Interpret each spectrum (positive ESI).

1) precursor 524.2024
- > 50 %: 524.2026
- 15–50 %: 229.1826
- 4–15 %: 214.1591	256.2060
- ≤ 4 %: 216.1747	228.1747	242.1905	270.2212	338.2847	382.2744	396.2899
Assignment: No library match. Tentative formulas, best first: C27H30N3O8+ (score 0.30, explains 80%). RT 552 s.

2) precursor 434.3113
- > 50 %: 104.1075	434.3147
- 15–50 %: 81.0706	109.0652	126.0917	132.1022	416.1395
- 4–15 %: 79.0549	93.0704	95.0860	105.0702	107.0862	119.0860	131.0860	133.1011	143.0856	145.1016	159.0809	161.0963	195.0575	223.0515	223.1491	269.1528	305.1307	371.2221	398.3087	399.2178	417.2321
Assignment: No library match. Tentative formulas, best first: C22H44NO7+ (score 0.59, explains 74%). Assuming C22H44NO7+: fragment formulas: 223.1491 C17H19+, 161.0963 C11H13O+, 159.0809 C11H11O+, 143.0856 C11H11+, 131.0860 C10H11+, 119.0860 C9H11+, 109.0652 C7H9O+, 107.0862 C8H11+, 105.0702 C8H9+, 95.0860 C7H11+, 93.0704 C7H9+, 81.0706 C6H9+, 79.0549 C6H7+. RT 554 s.

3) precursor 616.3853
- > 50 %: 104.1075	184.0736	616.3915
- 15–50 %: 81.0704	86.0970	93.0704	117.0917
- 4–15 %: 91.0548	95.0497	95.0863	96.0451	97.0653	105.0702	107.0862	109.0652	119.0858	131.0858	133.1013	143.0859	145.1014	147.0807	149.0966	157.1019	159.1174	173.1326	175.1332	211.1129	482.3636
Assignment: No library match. Tentative formulas, best first: C35H54NO8+ (score 0.87, explains 100%); C30H59NNaO8S+ (score 0.12, explains 100%). If right, neutral C35H53NO8, [M+H]+. Assuming C35H54NO8+: assigned ions: 482.3636 C31H48NO3+, 211.1129 C15H15O+, 175.1332 C9H19O3+, 173.1326 C13H17+, 159.1174 C12H15+, 157.1019 C12H13+, 149.0966 C10H13O+, 147.0807 C10H11O+, 143.0859 C11H11+, 131.0858 C10H11+, 119.0858 C9H11+, 117.0917 C6H13O2+, 109.0652 C7H9O+, 107.0862 C8H11+, 105.0702 C8H9+, 104.1075 C5H14NO+, 97.0653 C6H9O+, 96.0451 C5H6NO+, 95.0863 C7H11+, 95.0497 C6H7O+, 93.0704 C7H9+, 91.0548 C7H7+, 86.0970 C5H12N+, 81.0704 C6H9+. RT 556 s.

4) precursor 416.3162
- > 50 %: 416.3155 [C26H42NO3+ (precursor)]
- 15–50 %: 109.0653 [C7H9O+]	124.1123 [C8H14N+]	142.1227 [C8H16NO+]
- 4–15 %: 79.0549 [C6H7+]	81.0706 [C6H9+]	83.0862 [C6H11+]	91.0547 [C7H7+]	93.0705 [C7H9+]	95.0496 [C6H7O+]	95.0860 [C7H11+]	105.0703 [C8H9+]	107.0859 [C8H11+]	109.1015 [C8H13+]	119.0859 [C9H11+]	121.0650 [C8H9O+]	121.1014 [C9H13+]	125.0967 [C8H13O+]	126.0916 [C7H12NO+]	133.1012	135.0806 [C9H11O+]	145.1016	149.0963 [C10H13O+]	157.1008 [C12H13+]	159.0802 [C11H11O+]	177.0912 [C11H13O2+]	183.1173 [C14H15+]	349.2000
Assignment: Tentative composition C26H42NO3+. Estimated probability 0.89. RT 557 s.

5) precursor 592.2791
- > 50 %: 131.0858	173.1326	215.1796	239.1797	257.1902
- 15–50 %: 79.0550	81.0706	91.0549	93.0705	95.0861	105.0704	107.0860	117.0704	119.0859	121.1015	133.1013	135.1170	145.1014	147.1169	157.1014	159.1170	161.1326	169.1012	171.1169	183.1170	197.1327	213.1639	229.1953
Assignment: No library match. Tentative formulas, best first: C27H46NO11S+ (score 0.24, explains 100%). Fragments with one fitting formula: 173.1326 C13H17+, 171.1169 C13H15+, 169.1012 C13H13+, 161.1326 C12H17+, 159.1170 C12H15+, 157.1014 C12H13+, 147.1169 C11H15+, 135.1170 C10H15+, 131.0858 C10H11+, 121.1015 C9H13+, 119.0859 C9H11+, 117.0704 C9H9+, 107.0860 C8H11+, 105.0704 C8H9+, 95.0861 C7H11+, 93.0705 C7H9+, 91.0549 C7H7+, 81.0706 C6H9+, 79.0550 C6H7+. Commonly read as 91.0549 (benzyl or tropylium), though other structures fit. RT 563 s.

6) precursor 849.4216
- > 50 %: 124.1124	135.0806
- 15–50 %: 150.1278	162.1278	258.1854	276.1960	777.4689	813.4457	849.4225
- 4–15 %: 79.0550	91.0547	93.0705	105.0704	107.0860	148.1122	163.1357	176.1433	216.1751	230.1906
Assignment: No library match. No confident formula. Neutral losses: HCl to 813.4457. Fragments with one fitting formula: 162.1278 C11H16N+, 150.1278 C10H16N+, 148.1122 C10H14N+, 135.0806 C9H11O+, 124.1124 C8H14N+, 107.0860 C8H11+, 91.0547 C7H7+. RT 572 s.

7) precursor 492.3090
- > 50 %: 104.1075 [C5H14NO+]	184.0735 [C5H15NO4P+]
- 15–50 %: 86.0970 [C5H12N+]
- 4–15 %: 81.0706 [C6H9+]	93.0705 [C7H9+]	95.0494 [C6H7O+]	95.0862 [C7H11+]	105.0702 [C8H9+]	107.0860 [C8H11+]	109.0651 [C7H9O+]	109.1015 [C8H13+]	119.0860 [C9H11+]	121.1013 [C9H13+]	125.0001 [C2H6O4P+]	132.1022 [C6H14NO2+]	146.9821	236.1494	474.3063
Assignment: C24H47NO7P+; most likely C24H46NO7P as [M+H]+. No structure assigned. Likely class: Glycerophospholipids. Estimated probability 0.89. RT 574 s.

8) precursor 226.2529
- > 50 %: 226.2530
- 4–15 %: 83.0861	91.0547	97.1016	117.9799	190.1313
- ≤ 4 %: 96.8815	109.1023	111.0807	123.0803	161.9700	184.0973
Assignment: The ion is C15H32N+. RT 576 s.

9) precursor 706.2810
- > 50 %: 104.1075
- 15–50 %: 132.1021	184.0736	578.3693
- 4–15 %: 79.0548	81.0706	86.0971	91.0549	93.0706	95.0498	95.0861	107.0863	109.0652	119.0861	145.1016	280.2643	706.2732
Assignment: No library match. Tentative formulas, best first: C45H40NO7+ (score 0.09, explains 92%). Fragments with one fitting formula: 132.1021 C6H14NO2+, 104.1075 C5H14NO+, 95.0498 C6H7O+, 93.0706 C7H9+, 86.0971 C5H12N+, 81.0706 C6H9+. Commonly read as 104.1075 (choline), though other structures fit. RT 577 s.

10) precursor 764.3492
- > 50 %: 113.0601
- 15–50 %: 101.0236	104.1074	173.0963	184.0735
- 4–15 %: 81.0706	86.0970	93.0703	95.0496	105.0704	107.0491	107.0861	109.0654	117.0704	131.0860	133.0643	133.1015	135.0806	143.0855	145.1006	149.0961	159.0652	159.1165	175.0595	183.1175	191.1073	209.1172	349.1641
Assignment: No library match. No confident formula. Fragments with one fitting formula: 135.0806 C9H11O+, 131.0860 C10H11+, 113.0601 C6H9O2+, 109.0654 C7H9O+, 107.0861 C8H11+, 105.0704 C8H9+, 104.1074 C5H14NO+, 101.0236 C4H5O3+, 95.0496 C6H7O+, 93.0703 C7H9+, 86.0970 C5H12N+, 81.0706 C6H9+. Commonly read as 104.1074 (choline), though other structures fit. RT 581 s.

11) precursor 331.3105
- > 50 %: 81.0706 [C6H9+]	95.0861 [C7H11+]	101.0602	129.0550	131.0857 [C10H11+]	145.1013	187.1483 [C14H19+]	313.1800	331.3104 [C22H39N2+ (precursor)]
- 15–50 %: 84.0814 [C5H10N+]	91.0548 [C7H7+]	93.0705 [C7H9+]	105.0704 [C8H9+]	107.0860 [C8H11+]	109.1017 [C8H13+]	117.0702 [C9H9+]	119.0859 [C9H11+]	129.0698 [C10H9+]	133.1013	143.0856 [C11H11+]	157.1013 [C12H13+]	159.1171 [C12H15+]	171.1168 [C13H15+]	183.1169	185.1327	281.1905	285.1855	299.2008
Assignment: Tentative composition C22H39N2+. Estimated probability 0.75. RT 582 s.
Structure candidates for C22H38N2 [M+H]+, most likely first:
CC(C)C1=CC2=CCC3C(C)(CN)CCCC3(C)C2CC1CCN: 0.05
CC(C)C1=CC2=CCC3C(C)(CNCCN)CCCC3(C)C2CC1: 0.04
C=CC1(C)CCC=C2C1CCC1C(C)(CNCCN)CCCC21C: 0.03
not listed: 0.88

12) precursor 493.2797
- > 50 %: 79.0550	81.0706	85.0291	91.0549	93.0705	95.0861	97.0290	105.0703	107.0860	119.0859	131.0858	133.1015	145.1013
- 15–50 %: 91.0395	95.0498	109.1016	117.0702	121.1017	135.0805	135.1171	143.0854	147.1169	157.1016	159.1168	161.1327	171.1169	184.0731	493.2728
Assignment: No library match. No confident formula. Fragments with one fitting formula: 171.1169 C13H15+, 161.1327 C12H17+, 159.1168 C12H15+, 157.1016 C12H13+, 147.1169 C11H15+, 143.0854 C11H11+, 135.1171 C10H15+, 135.0805 C9H11O+, 131.0858 C10H11+, 121.1017 C9H13+, 119.0859 C9H11+, 117.0702 C9H9+, 109.1016 C8H13+, 107.0860 C8H11+, 105.0703 C8H9+, 97.0290 C5H5O2+, 95.0861 C7H11+, 95.0498 C6H7O+, 93.0705 C7H9+, 91.0549 C7H7+, 91.0395 C3H7O3+, 85.0291 C4H5O2+, 81.0706 C6H9+, 79.0550 C6H7+. Commonly read as 91.0549 (benzyl or tropylium), though other structures fit. RT 584 s.

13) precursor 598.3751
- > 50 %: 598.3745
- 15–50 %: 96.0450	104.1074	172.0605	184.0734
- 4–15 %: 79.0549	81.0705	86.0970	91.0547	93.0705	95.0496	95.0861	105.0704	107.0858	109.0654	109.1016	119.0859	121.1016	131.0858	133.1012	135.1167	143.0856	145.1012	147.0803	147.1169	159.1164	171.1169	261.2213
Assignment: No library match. Tentative formulas, best first: C35H52NO7+ (score 0.38, explains 100%). Fragments with one fitting formula: 171.1169 C13H15+, 147.1169 C11H15+, 147.0803 C10H11O+, 143.0856 C11H11+, 135.1167 C10H15+, 131.0858 C10H11+, 121.1016 C9H13+, 119.0859 C9H11+, 109.1016 C8H13+, 109.0654 C7H9O+, 107.0858 C8H11+, 105.0704 C8H9+, 104.1074 C5H14NO+, 96.0450 C5H6NO+, 95.0861 C7H11+, 95.0496 C6H7O+, 93.0705 C7H9+, 91.0547 C7H7+, 86.0970 C5H12N+, 81.0705 C6H9+, 79.0549 C6H7+. Commonly read as 104.1074 (choline), 91.0547 (benzyl or tropylium), though other structures fit. RT 590 s.

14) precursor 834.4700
- > 50 %: 313.2737 [C19H37O3+]
- 15–50 %: 85.0290 [C4H5O2+]	91.0395 [C3H7O3+]	97.0289 [C5H5O2+]	127.0392 [C6H7O3+]	145.0497 [C6H9O4+]	163.0603 [C6H11O5+]	239.2370 [C16H31O+]	331.2843 [C19H39O4+]
- 4–15 %: 81.0706 [C6H9+]	83.0862 [C6H11+]	85.1018 [C6H13+]	95.0861 [C7H11+]	97.1018 [C7H13+]	104.1074	109.1017 [C8H13+]	184.0737 [C9H12O4+•]	257.2473 [C16H33O2+]
Assignment: C37H72NO19+; most likely C37H68O19 as [M+NH4]+. No structure assigned. Estimated probability 0.86. RT 594 s.

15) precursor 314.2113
- > 50 %: 246.1491 [C15H20NO2+]	296.2010 [C20H26NO+]	296.2948	314.2121 [C20H28NO2+ (precursor)]
- 15–50 %: 79.0549 [C6H7+]	81.0705 [C6H9+]	91.0548 [C7H7+]	93.0705 [C7H9+]	96.0813 [C6H10N+]	105.0703 [C8H9+]	109.0652 [C7H9O+]	119.0859 [C9H11+]	131.0857 [C10H11+]	145.1012	147.1169 [C11H15+]	196.0157
- 4–15 %: 95.0861 [C7H11+]	108.0812 [C7H10N+]	117.0704 [C9H9+]	129.0701 [C10H9+]	133.1014	143.0858 [C11H11+]	157.1011 [C12H13+]	159.1171 [C12H15+]	169.1013 [C13H13+]	183.1169 [C14H15+]	218.1538 [C14H20NO+]	266.2838
Assignment: The ion is C20H28NO2+. Estimated probability 1.00. RT 600 s.

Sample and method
Source given for the study: environmental samples
Acquired on: Q Exactive
Preparation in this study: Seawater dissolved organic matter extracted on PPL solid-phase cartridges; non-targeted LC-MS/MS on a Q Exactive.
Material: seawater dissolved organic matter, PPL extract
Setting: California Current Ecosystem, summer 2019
Extract: PPL solid-phase extraction
Project: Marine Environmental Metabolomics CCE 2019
